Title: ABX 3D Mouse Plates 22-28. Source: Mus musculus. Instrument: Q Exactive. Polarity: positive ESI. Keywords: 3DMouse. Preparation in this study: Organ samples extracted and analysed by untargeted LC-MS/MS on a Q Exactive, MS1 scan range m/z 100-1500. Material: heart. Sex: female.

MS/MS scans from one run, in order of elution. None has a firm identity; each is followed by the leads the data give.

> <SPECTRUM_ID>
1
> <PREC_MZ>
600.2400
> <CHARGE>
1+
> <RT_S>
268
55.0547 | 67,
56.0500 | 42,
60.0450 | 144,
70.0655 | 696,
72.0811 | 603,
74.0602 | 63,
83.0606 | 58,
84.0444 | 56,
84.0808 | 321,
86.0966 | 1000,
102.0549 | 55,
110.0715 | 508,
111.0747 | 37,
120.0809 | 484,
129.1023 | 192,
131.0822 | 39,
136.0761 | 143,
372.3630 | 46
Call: Fragments with one fitting formula: 136.0761 C8H10NO+, 129.1023 C6H13N2O+, 120.0809 C8H10N+, 110.0715 C5H8N3+, 102.0549 C4H8NO2+, 86.0966 C5H12N+, 84.0808 C5H10N+, 84.0444 C4H6NO+, 83.0606 C4H7N2+, 74.0602 C3H8NO+, 72.0811 C4H10N+, 70.0655 C4H8N+, 60.0450 C2H6NO+, 55.0547 C4H7+. Candidate ion formulas, none certain: C26H38N3O13+ 0.30. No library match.

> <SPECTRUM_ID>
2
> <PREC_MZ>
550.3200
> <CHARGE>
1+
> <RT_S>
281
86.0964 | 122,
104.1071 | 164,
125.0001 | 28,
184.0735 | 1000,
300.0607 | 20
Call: Fragments with one fitting formula: 104.1071 C5H14NO+, 86.0964 C5H12N+. Candidate ion formulas, none certain: C24H49NNaO11+ 0.17. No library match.

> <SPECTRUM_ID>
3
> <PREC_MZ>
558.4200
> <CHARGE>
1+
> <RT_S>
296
50.9214 | 27,
57.0340 | 50 C3H5O+,
59.0496 | 1000 C3H7O+,
86.0963 | 42,
104.1070 | 194,
117.0911 | 480 C6H13O2+,
145.1458 | 35,
175.1330 | 130 C9H19O3+,
219.9872 | 34,
289.8897 | 39,
449.3880 | 37,
472.6551 | 37,
499.2466 | 46
Call: Likely PPG (9), CC(O)COC(C)COC(C)COC(C)COC(C)COC(C)COC(C)COC(C)COC(C)CO (C27H56O10, [M+NH4]+). Class: Organooxygen compounds. Confidence 0.89.
Candidates for C27H56O10 [M+NH4]+, with the chance of each: PPG (9), CC(O)COC(C)COC(C)COC(C)COC(C)COC(C)COC(C)COC(C)COC(C)CO, p=89%; something else, p=11%

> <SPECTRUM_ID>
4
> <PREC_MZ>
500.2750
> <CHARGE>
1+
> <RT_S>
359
57.9508 | 40,
87.9539 | 55,
110.9643 | 53,
120.9662 | 197,
141.1223 | 69,
164.0098 | 65,
182.1223 | 57,
195.0029 | 113 C3H9NaO6P+,
337.2747 | 85 C21H37O3+ (loss of C2H7NNaO4P),
395.4128 | 62,
407.2869 | 68,
439.2208 | 259 C21H37NaO6P+ (loss of C2H7NO),
457.2325 | 1000 C21H39NaO7P+ (loss of C2H5N),
458.2323 | 102,
500.2740 | 210 C23H44NNaO7P+ precursor
Call: A weak lead: LPE 18:2, C23H44NO7P, [M+Na]+. Confidence 0.51.

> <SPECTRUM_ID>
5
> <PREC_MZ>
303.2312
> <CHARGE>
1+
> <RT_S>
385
67.0546 | 66 C5H7+,
79.0545 | 61 C6H7+,
81.0700 | 129 C6H9+,
89.1037 | 67,
91.0544 | 315 C7H7+,
93.0698 | 83 C7H9+,
95.0859 | 98 C7H11+,
105.0701 | 238 C8H9+ (loss of C12H22O2),
131.0857 | 103 C10H11+ (loss of C10H20O2),
145.1013 | 105 C11H13+ (loss of C9H18O2),
159.1173 | 79 C12H15+ (loss of C8H16O2),
161.0965 | 75 C11H13O+ (loss of C9H18O),
183.1176 | 85,
243.2113 | 77 C18H27+ (loss of C2H4O2),
257.1888 | 79,
267.2108 | 95 C20H27+ (loss of 2 H2O),
287.8199 | 72,
303.2311 | 1000 C20H31O2+ precursor
Call: A weak lead: FA 20:4;O, C20H32O3, [M+H-H2O]+. Confidence 0.57.

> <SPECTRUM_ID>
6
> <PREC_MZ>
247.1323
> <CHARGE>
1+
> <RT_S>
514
57.0704 | 1000 C4H9+ (loss of C11H10O3),
124.0872 | 250,
149.0235 | 295 C8H5O3+ (loss of C7H14)
Call: Tentative composition C15H19O3+. Confidence 0.74.

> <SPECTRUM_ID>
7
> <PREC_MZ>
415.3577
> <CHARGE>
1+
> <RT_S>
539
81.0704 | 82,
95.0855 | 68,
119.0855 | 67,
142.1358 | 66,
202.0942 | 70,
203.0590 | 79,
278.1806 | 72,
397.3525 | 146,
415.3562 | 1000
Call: Tentative composition C28H47O2+. A better scan would help confirm this.

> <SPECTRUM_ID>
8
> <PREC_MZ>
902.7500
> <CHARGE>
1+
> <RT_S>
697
67.0546 | 119 C5H7+,
69.0703 | 124 C5H9+,
71.0857 | 136 C5H11+,
81.0702 | 79 C6H9+,
95.0855 | 260 C7H11+,
97.1015 | 66 C7H13+,
99.0802 | 71 C6H11O+,
109.1006 | 67 C8H13+,
153.8207 | 64,
192.0950 | 63,
293.2107 | 1000 C18H29O3+,
294.2145 | 95,
397.1998 | 61 C24H29O5+,
553.3622 | 74,
675.8921 | 66
Call: Tentative composition C55H100NO8+.
